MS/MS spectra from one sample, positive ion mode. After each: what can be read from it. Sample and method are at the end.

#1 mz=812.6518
strong (>30%): 184.0728 [C5H15NO4P+]
medium (5-30%): 60.0869 61.9776 120.8551 264.0075 383.7868 476.9123 629.9781 682.7129
Tentative composition C47H91NO7P+. Estimated probability 0.61.

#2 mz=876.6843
strong (>30%): 184.0729 [C5H15NO4P+]
medium (5-30%): 62.6366 86.1176 91.2917 94.1767 99.5718 215.0264
Likely formula C52H94NO7P ([M+H]+, ion C52H95NO7P+). Estimated probability 0.81.

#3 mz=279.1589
strong (>30%): 149.0229 [C8H5O3+]
medium (5-30%): 57.0701 [C4H9+]
weak (<5%): 167.0339 205.0853 223.0959
Tentatively Dibutyl phthalate, CCCCOC(=O)c1ccccc1C(=O)OCCCC or a related isomer (C16H22O4, [M+H]+). Estimated probability 0.55.
Candidates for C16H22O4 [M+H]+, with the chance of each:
  Dibutyl phthalate, CCCCOC(=O)c1ccccc1C(=O)OCCCC (55%)
  Diisobutyl phthalate, CC(C)COC(=O)c1ccccc1C(=O)OCC(C)C (11%)
  other (34%)

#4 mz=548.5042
strong (>30%): 107.0488 [C7H7O+] 149.0594 [C9H9O2+] 167.0702 [C9H11O3+]
medium (5-30%): 67.9696 419.3488 [C27H47O3+] 515.5694
Likely Irganox 1076, CCCCCCCCCCCCCCCCCCOC(=O)CCc1cc(C(C)(C)C)c(O)c(C(C)(C)C)c1 or a close isomer (C35H62O3, [M+NH4]+). Estimated probability 0.71.
Candidates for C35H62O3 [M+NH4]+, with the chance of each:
  Irganox 1076, CCCCCCCCCCCCCCCCCCOC(=O)CCc1cc(C(C)(C)C)c(O)c(C(C)(C)C)c1 (71%)
  octadecyl 3-(2,3-ditert-butyl-4-hydroxyphenyl)propanoate, CCCCCCCCCCCCCCCCCCOC(=O)CCc1ccc(O)c(C(C)(C)C)c1C(C)(C)C (5%)
  other (24%)

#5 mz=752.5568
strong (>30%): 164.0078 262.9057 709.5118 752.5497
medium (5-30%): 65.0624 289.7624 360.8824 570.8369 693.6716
Tentative composition C41H80NNaO7P+. Some main peaks are unassigned, so the spectrum may be mixed.

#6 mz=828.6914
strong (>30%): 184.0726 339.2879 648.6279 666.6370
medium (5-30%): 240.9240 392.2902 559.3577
Precursor loses C6H10O5 to 666.6370, C6H12O6 to 648.6279.

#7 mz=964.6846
strong (>30%): 687.6271 [C45H83O4+]
medium (5-30%): 300.7810 448.5429 545.7384
Likely the lipid PI 42:2 (C51H95O13P, [M+NH4]+). Estimated probability 0.81.

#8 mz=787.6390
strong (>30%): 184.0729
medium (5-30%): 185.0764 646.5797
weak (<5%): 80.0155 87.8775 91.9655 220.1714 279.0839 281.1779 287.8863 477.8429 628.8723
Tentative composition C45H89NO7P+.

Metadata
Organism: Homo sapiens
Instrument: Thermo Q Exactive Orbitrap
Study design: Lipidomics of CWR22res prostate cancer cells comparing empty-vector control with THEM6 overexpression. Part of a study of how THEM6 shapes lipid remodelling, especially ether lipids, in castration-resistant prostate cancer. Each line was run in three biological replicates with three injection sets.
Sample metadata: strain: CWR22res; genotype: THEM6 overexpression; extract: butanol-methanol 1:1; material: prostate cancer cells; condition: CWR22res_T6_OE
Dataset: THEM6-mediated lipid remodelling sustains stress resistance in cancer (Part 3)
